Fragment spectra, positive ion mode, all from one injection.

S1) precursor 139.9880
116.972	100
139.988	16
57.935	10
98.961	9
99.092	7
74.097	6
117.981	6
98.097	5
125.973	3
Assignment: Reads as nickel adduct ion (NiC4H6N2+). Eluted at 21.9 min.

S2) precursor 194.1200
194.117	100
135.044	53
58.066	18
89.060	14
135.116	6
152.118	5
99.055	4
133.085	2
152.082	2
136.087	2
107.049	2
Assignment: Ion C11H16NO2+, likely [M+H]+ of C11H15NO2; structure open. Eluted at 22.0 min.
Peak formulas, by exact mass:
  194.117 = C11H16NO2+ (precursor)
  135.116 = C10H15+ (CHNO2 lost)
  135.044 = C8H7O2+ (C3H9N lost)
  58.066 = C3H8N+

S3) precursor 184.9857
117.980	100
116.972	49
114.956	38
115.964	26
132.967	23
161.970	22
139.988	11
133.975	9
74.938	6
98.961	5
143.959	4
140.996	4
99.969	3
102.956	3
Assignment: Likely inorganic or metal-containing ion. Eluted at 22.0 min.

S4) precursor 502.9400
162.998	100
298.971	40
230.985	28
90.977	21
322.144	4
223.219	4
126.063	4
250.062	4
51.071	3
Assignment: Likely inorganic or metal-containing ion. Eluted at 22.0 min.

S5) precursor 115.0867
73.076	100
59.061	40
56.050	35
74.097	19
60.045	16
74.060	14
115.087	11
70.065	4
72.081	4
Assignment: Ion C5H11N2O+, likely [M+H]+ of C5H10N2O; structure open. Eluted at 22.0 min.
Peak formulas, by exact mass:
  115.087 = C5H11N2O+ (precursor)
  74.060 = C3H8NO+ (C2H3N lost)
  73.076 = C3H9N2+ (C2H2O lost)
  72.081 = C4H10N+ (HNCO lost)
  70.065 = C4H8N+ (CH3NO lost)
  60.045 = C2H6NO+ (C3H5N lost)
  59.061 = C2H7N2+ (C3H4O lost)
  56.050 = C3H6N+ (C2H5NO lost)
Possible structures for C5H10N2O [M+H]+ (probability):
  N-(1-aminopropylidene)acetamide, CCC(N)=NC(C)=O 0.12
  N-ethanimidoyl-N-methylacetamide, CC(=N)N(C)C(C)=O 0.05
  not listed 0.83

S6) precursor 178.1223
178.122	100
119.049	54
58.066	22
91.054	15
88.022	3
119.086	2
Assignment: Ion C11H16NO+, likely [M+H]+ of C11H15NO; structure open. Eluted at 22.0 min.
Peak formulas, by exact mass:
  178.122 = C11H16NO+ (precursor)
  119.049 = C8H7O+ (C3H9N lost)
  91.054 = C7H7+ (C4H9NO lost)
  58.066 = C3H8N+

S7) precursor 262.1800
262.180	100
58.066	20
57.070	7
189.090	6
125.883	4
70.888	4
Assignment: Best ion formula, uncertain: C16H24NO2+. Eluted at 22.0 min.
Peak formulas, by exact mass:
  262.180 = C16H24NO2+ (precursor)
  189.090 = C12H13O2+ (C4H11N lost)
  58.066 = C3H8N+
  57.070 = C4H9+
Possible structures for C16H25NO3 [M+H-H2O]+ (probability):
  Axomadol, COc1cccc(C2(O)CC(O)CCC2CN(C)C)c1 0.30
  not listed 0.70

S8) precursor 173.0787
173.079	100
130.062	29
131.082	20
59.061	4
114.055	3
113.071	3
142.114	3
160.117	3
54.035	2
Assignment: No confident formula. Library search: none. Eluted at 22.0 min.

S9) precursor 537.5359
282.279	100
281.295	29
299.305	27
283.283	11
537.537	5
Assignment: [M+H]+ of C34H68N2O2; a weak lead is N-[2-(hexadecanoylamino)ethyl]hexadecanamide, CCCCCCCCCCCCCCCC(=O)NCCNC(=O)CCCCCCCCCCCCCCC or something close to it. Eluted at 22.1 min.
Peak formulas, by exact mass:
  537.537 = C34H69N2O2+ (precursor)
  299.305 = C18H39N2O+
  282.279 = C18H36NO+
  281.295 = C18H37N2+
Possible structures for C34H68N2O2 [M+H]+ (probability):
  N-[2-(hexadecanoylamino)ethyl]hexadecanamide, CCCCCCCCCCCCCCCC(=O)NCCNC(=O)CCCCCCCCCCCCCCC 0.68
  not listed 0.32

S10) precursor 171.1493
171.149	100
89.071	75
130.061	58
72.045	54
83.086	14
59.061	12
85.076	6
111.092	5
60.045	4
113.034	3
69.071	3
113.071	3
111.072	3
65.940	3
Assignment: Ion C9H19N2O+, likely [M+H]+ of C9H18N2O; structure open. Eluted at 22.1 min.
Peak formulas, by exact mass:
  171.149 = C9H19N2O+ (precursor)
  113.071 = C5H9N2O+ (C4H10 lost)
  111.092 = C6H11N2+ (C3H8O lost)
  89.071 = C3H9N2O+ (C6H10 lost)
  85.076 = C4H9N2+ (C5H10O lost)
  83.086 = C6H11+ (C3H8N2O lost)
  72.045 = C3H6NO+ (C6H13N lost)
  69.071 = C5H9+
  60.045 = C2H6NO+
  59.061 = C2H7N2+
Possible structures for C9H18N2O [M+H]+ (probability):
  3-Cyclohexyl-1,1-dimethylurea, CN(C)C(=O)NC1CCCCC1 0.10
  not listed 0.90

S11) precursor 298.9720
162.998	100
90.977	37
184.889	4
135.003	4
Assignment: Tentative formulas, best first: C6H13KO7PS+ (70% of fragment height). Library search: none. Eluted at 22.1 min.

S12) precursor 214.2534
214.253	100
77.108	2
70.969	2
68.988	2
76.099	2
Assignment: Best ion formula, uncertain: C14H32N+. Eluted at 22.1 min.

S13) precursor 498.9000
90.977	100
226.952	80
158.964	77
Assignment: Reads as salt cluster ion (C7H3O10F6Na6+). Eluted at 22.2 min.

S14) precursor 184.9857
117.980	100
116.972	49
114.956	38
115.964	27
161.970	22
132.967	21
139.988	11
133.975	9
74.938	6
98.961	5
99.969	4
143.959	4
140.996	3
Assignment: Likely inorganic or metal-containing ion. Eluted at 22.2 min.

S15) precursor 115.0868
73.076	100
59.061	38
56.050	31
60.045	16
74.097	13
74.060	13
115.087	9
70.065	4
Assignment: Ion C5H11N2O+, likely [M+H]+ of C5H10N2O; structure open. Eluted at 22.2 min.
Peak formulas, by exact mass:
  115.087 = C5H11N2O+ (precursor)
  74.060 = C3H8NO+ (C2H3N lost)
  73.076 = C3H9N2+ (C2H2O lost)
  60.045 = C2H6NO+ (C3H5N lost)
  59.061 = C2H7N2+ (C3H4O lost)
  56.050 = C3H6N+ (C2H5NO lost)
Possible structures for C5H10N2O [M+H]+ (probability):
  N-(1-aminopropylidene)acetamide, CCC(N)=NC(C)=O 0.12
  N-ethanimidoyl-N-methylacetamide, CC(=N)N(C)C(C)=O 0.05
  not listed 0.83

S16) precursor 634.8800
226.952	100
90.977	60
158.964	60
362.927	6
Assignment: Likely inorganic or metal-containing ion. Eluted at 22.2 min.

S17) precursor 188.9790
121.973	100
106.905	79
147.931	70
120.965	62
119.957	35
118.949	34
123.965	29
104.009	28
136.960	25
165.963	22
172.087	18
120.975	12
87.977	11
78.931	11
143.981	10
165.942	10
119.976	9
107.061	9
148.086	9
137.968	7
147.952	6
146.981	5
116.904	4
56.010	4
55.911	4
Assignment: Likely inorganic or metal-containing ion. Eluted at 22.2 min.

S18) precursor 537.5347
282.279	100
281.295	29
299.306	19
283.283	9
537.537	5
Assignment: [M+H]+ of C34H68N2O2; a weak lead is N-[2-(hexadecanoylamino)ethyl]hexadecanamide, CCCCCCCCCCCCCCCC(=O)NCCNC(=O)CCCCCCCCCCCCCCC or something close to it. Likely class: Fatty Acyls. Eluted at 22.2 min.
Peak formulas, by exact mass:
  537.537 = C34H69N2O2+ (precursor)
  299.306 = C18H39N2O+
  282.279 = C18H36NO+
  281.295 = C18H37N2+
Possible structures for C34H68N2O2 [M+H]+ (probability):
  N-[2-(hexadecanoylamino)ethyl]hexadecanamide, CCCCCCCCCCCCCCCC(=O)NCCNC(=O)CCCCCCCCCCCCCCC 0.68
  not listed 0.32

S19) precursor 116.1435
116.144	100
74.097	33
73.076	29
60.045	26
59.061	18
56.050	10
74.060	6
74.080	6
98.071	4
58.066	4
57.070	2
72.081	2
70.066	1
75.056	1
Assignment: Ion C7H18N+, likely [M+H]+ of C7H17N; structure open. Eluted at 22.3 min.

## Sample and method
MS platform: Q-Exactive plus
Method: MS1 resolution 17K, TOP4
Run type: blank
Project: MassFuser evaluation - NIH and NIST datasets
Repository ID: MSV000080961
